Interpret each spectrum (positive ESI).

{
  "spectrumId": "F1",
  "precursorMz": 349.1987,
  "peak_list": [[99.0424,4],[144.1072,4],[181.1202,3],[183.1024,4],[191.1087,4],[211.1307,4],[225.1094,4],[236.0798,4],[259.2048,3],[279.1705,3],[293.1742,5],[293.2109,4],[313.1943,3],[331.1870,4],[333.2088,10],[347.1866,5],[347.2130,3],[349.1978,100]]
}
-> Best ion formula, uncertain: C18H30NaO5+. Retention time: 4.2 min.

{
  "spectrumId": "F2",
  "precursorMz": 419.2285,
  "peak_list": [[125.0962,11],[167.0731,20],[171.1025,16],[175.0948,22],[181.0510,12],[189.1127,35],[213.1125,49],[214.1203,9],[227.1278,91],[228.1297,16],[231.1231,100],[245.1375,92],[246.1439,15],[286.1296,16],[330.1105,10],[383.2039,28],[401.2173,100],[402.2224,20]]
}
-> Best ion formula, uncertain: C20H35O9+. Retention time: 4.2 min.
Peak assignments: 401.2173 = C20H33O8+ loss of H2O; 231.1231 = C11H19O5+; 227.1278 = C12H19O4+; 213.1125 = C11H17O4+; 189.1127 = C9H17O4+; 171.1025 = C9H15O3+; 125.0962 = C8H13O+

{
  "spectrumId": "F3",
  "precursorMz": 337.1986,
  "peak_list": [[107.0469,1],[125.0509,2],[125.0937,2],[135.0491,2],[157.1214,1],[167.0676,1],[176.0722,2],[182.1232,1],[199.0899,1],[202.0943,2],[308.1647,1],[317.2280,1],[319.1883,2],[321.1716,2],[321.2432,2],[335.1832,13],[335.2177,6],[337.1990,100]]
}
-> Best ion formula, uncertain: C17H30NaO5+. Retention time: 4.1 min.

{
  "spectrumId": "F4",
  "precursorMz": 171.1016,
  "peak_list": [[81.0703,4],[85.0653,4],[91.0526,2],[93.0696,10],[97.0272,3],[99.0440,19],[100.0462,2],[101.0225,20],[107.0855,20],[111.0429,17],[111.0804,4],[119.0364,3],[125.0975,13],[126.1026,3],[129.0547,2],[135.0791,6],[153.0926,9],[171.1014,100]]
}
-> Likely formula C9H14O3 ([M+H]+, ion C9H15O3+). This scan alone may not settle the call. (p = 0.82). Retention time: 4.2 min.
Structure candidates for C9H14O3 [M+H]+, most likely first: 4-methoxy-2-propyl-2,3-dihydropyran-6-one, CCCC1CC(OC)=CC(=O)O1 10%; other 90%
Peak assignments: 171.1014 = C9H15O3+ (precursor); 129.0547 = C6H9O3+ loss of C3H6; 111.0804 = C7H11O+ loss of C2H4O2; 107.0855 = C8H11+ loss of CH2O2 + H2O; 101.0225 = C4H5O3+ loss of C5H10; 99.0440 = C5H7O2+ loss of C4H8O; 93.0696 = C7H9+ loss of C2H6O3; 85.0653 = C5H9O+ loss of C4H6O2; 81.0703 = C6H9+ loss of C3H6O3

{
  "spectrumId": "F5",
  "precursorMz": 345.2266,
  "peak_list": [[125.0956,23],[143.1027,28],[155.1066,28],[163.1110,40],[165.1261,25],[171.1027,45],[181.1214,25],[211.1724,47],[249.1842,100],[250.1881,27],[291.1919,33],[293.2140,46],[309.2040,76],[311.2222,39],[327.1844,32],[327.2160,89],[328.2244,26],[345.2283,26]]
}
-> Best ion formula, uncertain: C18H33O6+. Retention time: 4.1 min.

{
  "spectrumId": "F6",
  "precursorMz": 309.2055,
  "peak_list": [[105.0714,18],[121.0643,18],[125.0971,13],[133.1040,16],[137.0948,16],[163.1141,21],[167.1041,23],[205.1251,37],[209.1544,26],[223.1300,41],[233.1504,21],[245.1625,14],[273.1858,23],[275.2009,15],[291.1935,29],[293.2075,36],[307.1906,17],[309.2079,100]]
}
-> Best ion formula, uncertain: C18H29O4+. Retention time: 4.2 min.

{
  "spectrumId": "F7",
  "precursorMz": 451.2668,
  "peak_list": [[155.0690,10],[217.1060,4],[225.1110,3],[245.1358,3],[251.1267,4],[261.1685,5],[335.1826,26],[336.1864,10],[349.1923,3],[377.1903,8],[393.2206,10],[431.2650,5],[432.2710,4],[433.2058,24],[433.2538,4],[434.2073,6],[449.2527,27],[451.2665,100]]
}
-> Best ion formula, uncertain: C23H40NaO7+. Retention time: 4.2 min.

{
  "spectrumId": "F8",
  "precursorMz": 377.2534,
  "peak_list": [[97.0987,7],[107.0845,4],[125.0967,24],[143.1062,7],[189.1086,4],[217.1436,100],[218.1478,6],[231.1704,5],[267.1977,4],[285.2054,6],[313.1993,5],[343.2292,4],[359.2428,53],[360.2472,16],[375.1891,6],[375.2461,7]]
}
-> Best ion formula, uncertain: C19H37O7+. Retention time: 4.1 min.
Peak assignments: 359.2428 = C19H35O6+ loss of H2O; 285.2054 = C16H29O4+ loss of C3H8O3; 217.1436 = C11H21O4+; 143.1062 = C8H15O2+; 125.0967 = C8H13O+

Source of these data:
Organism listed for the study: Homo sapiens
Instrument: maXis
Preparation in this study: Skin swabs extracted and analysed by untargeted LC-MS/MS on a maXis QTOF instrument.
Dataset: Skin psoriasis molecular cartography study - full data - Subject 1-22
